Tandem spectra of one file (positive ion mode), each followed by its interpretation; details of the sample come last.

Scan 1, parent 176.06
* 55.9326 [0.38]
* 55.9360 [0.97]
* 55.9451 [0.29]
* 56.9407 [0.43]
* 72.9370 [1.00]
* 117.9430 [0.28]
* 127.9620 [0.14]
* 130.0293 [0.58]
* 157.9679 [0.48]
Reads as inorganic or metal-containing ion. This scan alone may not settle the call. Elutes at 0.0 min.

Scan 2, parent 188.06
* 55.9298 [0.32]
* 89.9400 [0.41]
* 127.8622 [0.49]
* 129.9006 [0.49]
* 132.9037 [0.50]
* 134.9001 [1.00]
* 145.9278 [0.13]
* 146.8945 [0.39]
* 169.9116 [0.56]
Reads as inorganic or metal-containing ion. This scan alone may not settle the call. Elutes at 0.0 min.

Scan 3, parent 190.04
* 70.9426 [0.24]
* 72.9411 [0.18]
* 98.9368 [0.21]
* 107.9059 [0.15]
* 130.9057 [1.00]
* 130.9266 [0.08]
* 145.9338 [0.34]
Reads as inorganic or metal-containing ion. This scan alone may not settle the call. Elutes at 0.0 min.

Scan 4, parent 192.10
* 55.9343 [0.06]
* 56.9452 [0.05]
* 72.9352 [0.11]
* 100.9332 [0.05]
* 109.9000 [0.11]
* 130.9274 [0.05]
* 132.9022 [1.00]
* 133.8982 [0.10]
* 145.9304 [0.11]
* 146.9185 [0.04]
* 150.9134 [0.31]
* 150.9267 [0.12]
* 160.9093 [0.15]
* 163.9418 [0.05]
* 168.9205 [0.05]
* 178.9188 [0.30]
Reads as inorganic or metal-containing ion. Elutes at 0.0 min.

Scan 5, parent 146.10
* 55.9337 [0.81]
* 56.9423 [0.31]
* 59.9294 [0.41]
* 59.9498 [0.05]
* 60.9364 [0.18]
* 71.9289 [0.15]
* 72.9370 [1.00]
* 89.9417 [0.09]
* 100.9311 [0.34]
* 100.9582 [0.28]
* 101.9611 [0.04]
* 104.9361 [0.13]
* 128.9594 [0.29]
Reads as inorganic or metal-containing ion. Elutes at 0.0 min.

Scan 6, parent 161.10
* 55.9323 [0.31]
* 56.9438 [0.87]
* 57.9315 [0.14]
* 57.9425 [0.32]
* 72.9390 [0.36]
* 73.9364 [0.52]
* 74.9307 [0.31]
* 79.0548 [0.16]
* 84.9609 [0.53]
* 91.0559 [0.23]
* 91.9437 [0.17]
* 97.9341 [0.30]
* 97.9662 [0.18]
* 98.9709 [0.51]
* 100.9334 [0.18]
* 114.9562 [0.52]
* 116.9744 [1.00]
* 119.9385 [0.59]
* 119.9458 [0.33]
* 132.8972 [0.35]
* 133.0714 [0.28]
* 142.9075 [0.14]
Reads as inorganic or metal-containing ion. This scan alone may not settle the call. Elutes at 0.0 min.

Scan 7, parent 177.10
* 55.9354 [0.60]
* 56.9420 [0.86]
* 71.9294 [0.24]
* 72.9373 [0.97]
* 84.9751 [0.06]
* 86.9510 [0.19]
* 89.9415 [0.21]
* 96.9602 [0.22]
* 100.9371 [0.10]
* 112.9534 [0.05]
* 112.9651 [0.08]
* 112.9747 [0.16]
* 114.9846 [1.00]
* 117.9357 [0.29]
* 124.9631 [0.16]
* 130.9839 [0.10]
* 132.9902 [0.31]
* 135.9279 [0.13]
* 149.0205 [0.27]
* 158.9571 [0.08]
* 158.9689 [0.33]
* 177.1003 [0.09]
Reads as inorganic or metal-containing ion. Elutes at 0.0 min.

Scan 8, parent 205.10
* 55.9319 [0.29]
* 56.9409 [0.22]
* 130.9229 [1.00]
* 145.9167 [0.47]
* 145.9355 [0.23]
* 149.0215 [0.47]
Reads as inorganic or metal-containing ion. This scan alone may not settle the call. Elutes at 0.0 min.

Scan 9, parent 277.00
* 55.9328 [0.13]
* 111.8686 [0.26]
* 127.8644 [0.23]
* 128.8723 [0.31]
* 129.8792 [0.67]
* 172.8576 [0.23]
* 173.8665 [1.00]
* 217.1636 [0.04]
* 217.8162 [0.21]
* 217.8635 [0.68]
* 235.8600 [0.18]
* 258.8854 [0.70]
Reads as inorganic or metal-containing ion. Elutes at 0.0 min.

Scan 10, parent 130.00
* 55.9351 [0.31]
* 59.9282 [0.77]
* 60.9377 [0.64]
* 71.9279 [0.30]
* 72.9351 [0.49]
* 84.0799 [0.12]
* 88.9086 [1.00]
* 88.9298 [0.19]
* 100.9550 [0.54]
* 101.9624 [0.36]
Reads as inorganic or metal-containing ion. Elutes at 0.0 min.

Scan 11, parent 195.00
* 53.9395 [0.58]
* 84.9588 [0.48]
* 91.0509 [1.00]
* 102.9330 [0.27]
Reads as inorganic or metal-containing ion. This scan alone may not settle the call. Elutes at 0.0 min.

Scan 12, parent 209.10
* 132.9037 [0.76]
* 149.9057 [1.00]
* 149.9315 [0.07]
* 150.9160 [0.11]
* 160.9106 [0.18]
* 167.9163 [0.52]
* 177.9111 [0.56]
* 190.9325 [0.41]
Reads as inorganic or metal-containing ion. Elutes at 0.0 min.

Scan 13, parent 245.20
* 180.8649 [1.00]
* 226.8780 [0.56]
Reads as inorganic or metal-containing ion. This scan alone may not settle the call. Elutes at 0.0 min.

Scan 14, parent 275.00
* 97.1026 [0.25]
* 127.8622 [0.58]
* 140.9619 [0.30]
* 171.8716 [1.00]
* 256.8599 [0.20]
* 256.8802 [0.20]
Reads as inorganic or metal-containing ion. This scan alone may not settle the call. Elutes at 0.0 min.

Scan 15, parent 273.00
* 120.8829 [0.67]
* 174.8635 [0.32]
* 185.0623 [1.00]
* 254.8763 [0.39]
Reads as inorganic or metal-containing ion. This scan alone may not settle the call. Elutes at 0.0 min.

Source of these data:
Sample origin: Mus musculus
Mass spectrometer: ABI Sciex 5600 TripleTOF
Study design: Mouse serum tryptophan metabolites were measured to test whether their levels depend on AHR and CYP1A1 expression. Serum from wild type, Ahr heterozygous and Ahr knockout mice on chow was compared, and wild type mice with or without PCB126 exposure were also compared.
Material: serum
Treatment: none (chow diet)
Genotype: Ahr knockout (Ahr-/-)
Sample: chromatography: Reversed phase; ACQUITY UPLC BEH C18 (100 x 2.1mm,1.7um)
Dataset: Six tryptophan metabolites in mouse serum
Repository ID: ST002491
